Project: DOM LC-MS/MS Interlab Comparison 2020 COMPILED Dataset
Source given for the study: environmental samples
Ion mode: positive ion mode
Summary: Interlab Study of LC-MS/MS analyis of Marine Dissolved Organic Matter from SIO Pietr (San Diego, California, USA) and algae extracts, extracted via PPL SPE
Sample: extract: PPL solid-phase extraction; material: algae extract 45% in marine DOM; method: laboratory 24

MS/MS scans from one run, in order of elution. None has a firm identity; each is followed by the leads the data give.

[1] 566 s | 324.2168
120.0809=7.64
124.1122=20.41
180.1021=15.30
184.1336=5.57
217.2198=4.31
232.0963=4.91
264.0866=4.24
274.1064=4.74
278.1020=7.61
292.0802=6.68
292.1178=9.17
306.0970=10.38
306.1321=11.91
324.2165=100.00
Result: Likely formula C18H29NO4 ([M+H]+, ion C18H30NO4+).

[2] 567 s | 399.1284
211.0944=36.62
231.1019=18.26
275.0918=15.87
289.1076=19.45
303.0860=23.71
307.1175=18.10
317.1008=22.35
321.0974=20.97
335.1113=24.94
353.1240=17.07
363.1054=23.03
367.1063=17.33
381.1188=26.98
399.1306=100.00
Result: Losses from the precursor: H2O to 381.1188, CH2O2 to 353.1240. Likely formula C18H22O10 ([M+H]+, ion C18H23O10+). Estimated probability 0.93.

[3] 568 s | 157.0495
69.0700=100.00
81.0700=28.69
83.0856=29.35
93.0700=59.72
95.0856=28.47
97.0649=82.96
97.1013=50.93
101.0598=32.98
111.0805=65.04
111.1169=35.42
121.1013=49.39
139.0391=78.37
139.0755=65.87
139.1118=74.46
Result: Losses from the precursor: H2O to 139.0391. Ion formula probably C7H9O4+. The call may need more than this one scan.

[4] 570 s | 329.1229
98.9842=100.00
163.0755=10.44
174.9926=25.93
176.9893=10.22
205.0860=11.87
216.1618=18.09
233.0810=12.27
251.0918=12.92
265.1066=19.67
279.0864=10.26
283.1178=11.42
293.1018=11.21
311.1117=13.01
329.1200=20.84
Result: Losses from the precursor: H2O to 311.1117, 2 H2O to 293.1018, CH2O2 to 283.1178, CH2O2 + H2O to 265.1066. Assigned ions: 265.1066 C14H17O5+, 251.0918 C13H15O5+, 233.0810 C13H13O4+, 205.0860 C12H13O3+. Likely formula C15H20O8 ([M+H]+, ion C15H21O8+).

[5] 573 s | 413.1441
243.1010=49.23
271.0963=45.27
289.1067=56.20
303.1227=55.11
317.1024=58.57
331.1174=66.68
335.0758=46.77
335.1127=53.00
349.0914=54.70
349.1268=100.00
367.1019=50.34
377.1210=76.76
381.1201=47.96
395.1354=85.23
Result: Losses from the precursor: C2H6O to 367.1019. Peaks explained: 349.0914 C17H17O8+, 335.1127 C17H19O7+, 331.1174 C18H19O6+, 317.1024 C17H17O6+, 303.1227 C17H19O5+, 289.1067 C16H17O5+. Likely formula C19H24O10 ([M+H]+, ion C19H25O10+). Estimated probability 0.93.

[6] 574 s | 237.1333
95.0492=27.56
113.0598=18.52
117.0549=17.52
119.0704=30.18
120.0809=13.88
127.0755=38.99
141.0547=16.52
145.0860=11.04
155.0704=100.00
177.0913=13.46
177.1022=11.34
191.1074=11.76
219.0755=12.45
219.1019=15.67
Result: Fragments with one fitting formula: 145.0860 C7H13O3+, 120.0809 C8H10N+, 119.0704 C5H11O3+, 117.0549 C5H9O3+. Tentative formulas, best first: C10H21O6+ 0.29. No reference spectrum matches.

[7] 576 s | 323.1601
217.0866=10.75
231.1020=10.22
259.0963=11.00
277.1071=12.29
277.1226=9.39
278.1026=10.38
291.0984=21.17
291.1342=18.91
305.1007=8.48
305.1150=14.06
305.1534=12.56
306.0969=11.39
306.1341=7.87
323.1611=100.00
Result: Losses from the precursor: NH3 to 306.1341, CH4O to 291.1342, C2H7N to 278.1026. Ion formula C16H23N2O5+; adduct and structure open. A better scan would help confirm this. Estimated probability 0.97.

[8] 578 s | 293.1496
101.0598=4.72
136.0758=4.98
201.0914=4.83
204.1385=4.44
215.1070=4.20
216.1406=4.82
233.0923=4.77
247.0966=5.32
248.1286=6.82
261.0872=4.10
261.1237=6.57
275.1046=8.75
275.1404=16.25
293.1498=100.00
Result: Losses from the precursor: H2O to 275.1404, CH4O to 261.1237, CH3NO to 248.1286. Likely formula C15H20N2O4 ([M+H]+, ion C15H21N2O4+). Estimated probability 0.72.
Ranked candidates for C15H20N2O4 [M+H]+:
- Bripiodionen, CC(C)C1OC(=C2C(=O)C(CC(N)=O)N=C2O)C=CC1C, p=40%
- Epiderstatin, CC1CC(C)C(O)=NC1=CC(=O)CC1CC(=O)N=C(O)C1, p=17%
- something else, p=43%

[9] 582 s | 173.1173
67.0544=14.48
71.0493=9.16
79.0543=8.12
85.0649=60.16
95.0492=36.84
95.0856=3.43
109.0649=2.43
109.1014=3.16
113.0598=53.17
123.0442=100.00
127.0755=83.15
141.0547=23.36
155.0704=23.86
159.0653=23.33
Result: Losses from the precursor: C2H6O to 127.0755. Assigned ions: 127.0755 C7H11O2+, 113.0598 C6H9O2+, 95.0492 C6H7O+, 85.0649 C5H9O+. Likely formula C9H16O3 ([M+H]+, ion C9H17O3+). Estimated probability 0.93.

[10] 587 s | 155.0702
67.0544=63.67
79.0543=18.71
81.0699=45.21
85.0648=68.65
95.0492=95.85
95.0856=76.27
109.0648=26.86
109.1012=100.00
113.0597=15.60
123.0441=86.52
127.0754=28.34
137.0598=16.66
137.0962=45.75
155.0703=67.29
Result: Losses from the precursor: CO to 127.0754, CH4O to 123.0441, C2H4O2 to 95.0492, C2H2O3 to 81.0699. Likely formula C8H10O3 ([M+H]+, ion C8H11O3+). Estimated probability 0.73.

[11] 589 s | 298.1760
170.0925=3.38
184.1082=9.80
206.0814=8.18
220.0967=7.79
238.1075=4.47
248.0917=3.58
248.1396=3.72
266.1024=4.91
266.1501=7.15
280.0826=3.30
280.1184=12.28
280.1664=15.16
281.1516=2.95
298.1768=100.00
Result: Losses from the precursor: H2O to 280.1664, CH4O to 266.1501. Ion formula probably C14H24N3O4+. This ion alone may not settle the call. Estimated probability 0.59.

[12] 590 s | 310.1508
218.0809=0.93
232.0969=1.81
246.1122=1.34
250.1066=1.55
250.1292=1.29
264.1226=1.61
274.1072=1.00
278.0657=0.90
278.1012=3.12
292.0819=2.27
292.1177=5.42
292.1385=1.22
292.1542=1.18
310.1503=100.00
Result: Probably not a sample metabolite as such: calcium adduct ion, CaC15H28NOS+. Estimated probability 0.64.

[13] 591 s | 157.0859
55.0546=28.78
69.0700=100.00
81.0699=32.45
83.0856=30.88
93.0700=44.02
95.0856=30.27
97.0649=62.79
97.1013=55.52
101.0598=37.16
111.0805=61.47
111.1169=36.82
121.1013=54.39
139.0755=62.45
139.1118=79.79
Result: Losses from the precursor: H2O to 139.0755, CH2O2 to 111.0805, C2H4O2 to 97.0649, CH2O2 + H2O to 93.0700. Likely formula C8H12O3 ([M+H]+, ion C8H13O3+). Estimated probability 0.76.

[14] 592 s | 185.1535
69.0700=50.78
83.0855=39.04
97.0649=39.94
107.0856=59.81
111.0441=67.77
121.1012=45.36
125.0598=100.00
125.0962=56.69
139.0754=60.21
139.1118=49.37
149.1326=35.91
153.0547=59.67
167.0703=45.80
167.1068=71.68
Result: Losses from the precursor: 2 H2O to 149.1326, C2H6O to 139.1118. Likely formula C11H20O2 ([M+H]+, ion C11H21O2+). Estimated probability 0.98.

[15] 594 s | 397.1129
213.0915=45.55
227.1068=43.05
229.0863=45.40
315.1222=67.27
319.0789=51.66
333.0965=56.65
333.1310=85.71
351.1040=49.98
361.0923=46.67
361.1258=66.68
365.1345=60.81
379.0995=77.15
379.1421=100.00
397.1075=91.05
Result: Losses from the precursor: 2 H2O to 361.0923, CH2O2 + H2O to 333.0965. Assigned ions: 361.0923 C18H17O8+, 333.0965 C17H17O7+, 229.0863 C14H13O3+, 213.0915 C14H13O2+. Likely formula C18H20O10 ([M+H]+, ion C18H21O10+). Estimated probability 0.87.

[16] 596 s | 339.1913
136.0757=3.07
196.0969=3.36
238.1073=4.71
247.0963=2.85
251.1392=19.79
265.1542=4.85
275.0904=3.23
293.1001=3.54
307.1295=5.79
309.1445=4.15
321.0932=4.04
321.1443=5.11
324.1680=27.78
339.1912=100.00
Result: Fragments with one fitting formula: 136.0757 C8H10NO+. Tentative formulas, best first: C17H27N2O5+ 0.35. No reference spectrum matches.

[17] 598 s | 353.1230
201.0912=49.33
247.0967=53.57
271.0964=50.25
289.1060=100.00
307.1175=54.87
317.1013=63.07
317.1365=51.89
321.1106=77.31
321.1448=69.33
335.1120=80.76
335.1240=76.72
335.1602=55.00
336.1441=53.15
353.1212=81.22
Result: Losses from the precursor: H2O to 335.1120, 2 H2O to 317.1013, CH2O2 to 307.1175, CH2O2 + H2O to 289.1060. Likely formula C17H20O8 ([M+H]+, ion C17H21O8+). Estimated probability 0.92.

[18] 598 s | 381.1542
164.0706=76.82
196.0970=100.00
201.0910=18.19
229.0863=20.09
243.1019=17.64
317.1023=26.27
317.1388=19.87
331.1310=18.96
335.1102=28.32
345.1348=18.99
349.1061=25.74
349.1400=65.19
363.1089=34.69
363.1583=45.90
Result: Probably not a sample metabolite as such: calcium adduct ion, CaC14H28N3O5Na+. Estimated probability 0.68.

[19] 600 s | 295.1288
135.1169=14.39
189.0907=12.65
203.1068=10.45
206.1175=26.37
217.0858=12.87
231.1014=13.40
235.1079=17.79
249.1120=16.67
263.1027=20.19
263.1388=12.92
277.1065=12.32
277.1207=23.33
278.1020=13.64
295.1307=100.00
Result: Losses from the precursor: NH3 to 278.1020, CH4O to 263.1027, C2H4O2 to 235.1079. Fragment formulas: 263.1027 C13H15N2O4+, 206.1175 C12H16NO2+. Likely Aspartame, COC(=O)C(Cc1ccccc1)NC(=O)C(N)CC(=O)O or a close isomer (C14H18N2O5, [M+H]+). Estimated probability 0.78.
Ranked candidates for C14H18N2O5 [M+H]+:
- Aspartame, COC(=O)C(Cc1ccccc1)NC(=O)C(N)CC(=O)O, p=78%
- something else, p=22%

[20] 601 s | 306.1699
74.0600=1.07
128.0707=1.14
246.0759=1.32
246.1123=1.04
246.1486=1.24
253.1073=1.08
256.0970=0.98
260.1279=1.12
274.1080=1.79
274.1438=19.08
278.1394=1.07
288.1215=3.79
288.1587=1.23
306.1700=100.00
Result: Losses from the precursor: CH4O to 274.1438. Likely formula C17H23NO4 ([M+H]+, ion C17H24NO4+). Estimated probability 0.78.

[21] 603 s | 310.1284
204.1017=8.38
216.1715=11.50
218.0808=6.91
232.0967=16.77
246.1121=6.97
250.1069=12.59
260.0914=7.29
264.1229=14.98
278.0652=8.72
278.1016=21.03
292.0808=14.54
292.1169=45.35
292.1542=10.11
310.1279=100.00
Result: Losses from the precursor: H2O to 292.1169, CH4O to 278.1016, CH2O2 to 264.1229, C2H4O2 to 250.1069. Likely formula C15H19NO6 ([M+H]+, ion C15H20NO6+). Estimated probability 0.78.

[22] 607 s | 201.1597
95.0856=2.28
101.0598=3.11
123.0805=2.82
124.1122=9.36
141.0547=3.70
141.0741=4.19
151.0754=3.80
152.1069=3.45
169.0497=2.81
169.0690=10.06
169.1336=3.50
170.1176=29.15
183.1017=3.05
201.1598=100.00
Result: Losses from the precursor: CH5N to 170.1176, CH4O to 169.1336. Ion formula probably C10H21N2O2+. Estimated probability 0.82.

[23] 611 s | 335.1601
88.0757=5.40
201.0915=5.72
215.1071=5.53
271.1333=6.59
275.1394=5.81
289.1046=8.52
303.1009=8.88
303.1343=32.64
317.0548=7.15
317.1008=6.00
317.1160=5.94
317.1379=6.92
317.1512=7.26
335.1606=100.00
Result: Losses from the precursor: CH4O to 303.1343, C2H4O2 to 275.1394. Ion formula probably C17H23N2O5+. The call may need more than this one scan. Estimated probability 0.74.

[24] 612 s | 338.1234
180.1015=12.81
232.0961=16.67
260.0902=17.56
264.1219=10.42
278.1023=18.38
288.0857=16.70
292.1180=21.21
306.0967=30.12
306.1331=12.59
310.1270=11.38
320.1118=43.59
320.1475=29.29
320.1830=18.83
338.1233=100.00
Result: Losses from the precursor: CH4O to 306.0967, CH2O2 to 292.1180, C2H4O2 to 278.1023. Ion formula C16H20NO7+; adduct and structure open.

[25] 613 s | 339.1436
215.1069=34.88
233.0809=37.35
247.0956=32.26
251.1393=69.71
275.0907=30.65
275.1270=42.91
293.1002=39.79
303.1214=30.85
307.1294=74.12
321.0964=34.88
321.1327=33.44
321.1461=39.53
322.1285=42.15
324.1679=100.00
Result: Losses from the precursor: H2O to 321.1327, CH2O2 + H2O to 275.1270. Main product ions: 321.1327 C17H21O6+, 275.0907 C15H15O5+, 233.0809 C13H13O4+, 215.1069 C14H15O2+. Ion formula probably C17H23O7+.

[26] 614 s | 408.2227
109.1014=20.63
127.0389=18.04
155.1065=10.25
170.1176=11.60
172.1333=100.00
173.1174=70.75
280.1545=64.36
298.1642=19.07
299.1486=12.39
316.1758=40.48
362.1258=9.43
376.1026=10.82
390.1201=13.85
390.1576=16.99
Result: Main product ions: 316.1758 C15H26NO6+, 280.1545 C15H22NO4+, 173.1174 C9H17O3+, 172.1333 C9H18NO2+. Ion formula probably C18H34NO9+. Estimated probability 0.56.

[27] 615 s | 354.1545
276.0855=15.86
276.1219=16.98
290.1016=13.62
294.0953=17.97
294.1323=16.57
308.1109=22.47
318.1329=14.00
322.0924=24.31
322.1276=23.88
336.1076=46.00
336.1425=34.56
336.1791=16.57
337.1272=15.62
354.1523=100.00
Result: Losses from the precursor: NH3 to 337.1272, CH4O to 322.1276, 2 H2O to 318.1329. No confident formula. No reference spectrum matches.

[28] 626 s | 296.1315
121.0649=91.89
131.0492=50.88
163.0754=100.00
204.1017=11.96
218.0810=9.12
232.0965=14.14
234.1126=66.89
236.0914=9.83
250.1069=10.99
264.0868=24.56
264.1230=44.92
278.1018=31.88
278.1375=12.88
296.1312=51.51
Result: Tentative formulas, best first: C15H22NO3S+ 0.60. Top candidate: [M+H]+ of C15H21NO3S. Assuming C15H22NO3S+: peaks explained: 234.1126 C13H16NO3+, 232.0965 C13H14NO3+, 204.1017 C12H14NO2+, 163.0754 C10H11O2+, 131.0492 C9H7O+, 121.0649 C8H9O+. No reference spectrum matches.

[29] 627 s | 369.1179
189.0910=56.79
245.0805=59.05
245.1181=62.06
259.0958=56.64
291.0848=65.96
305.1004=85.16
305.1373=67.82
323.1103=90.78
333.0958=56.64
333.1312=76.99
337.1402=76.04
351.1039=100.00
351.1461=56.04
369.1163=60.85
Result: Likely formula C17H20O9 ([M+H]+, ion C17H21O9+). Estimated probability 0.76.
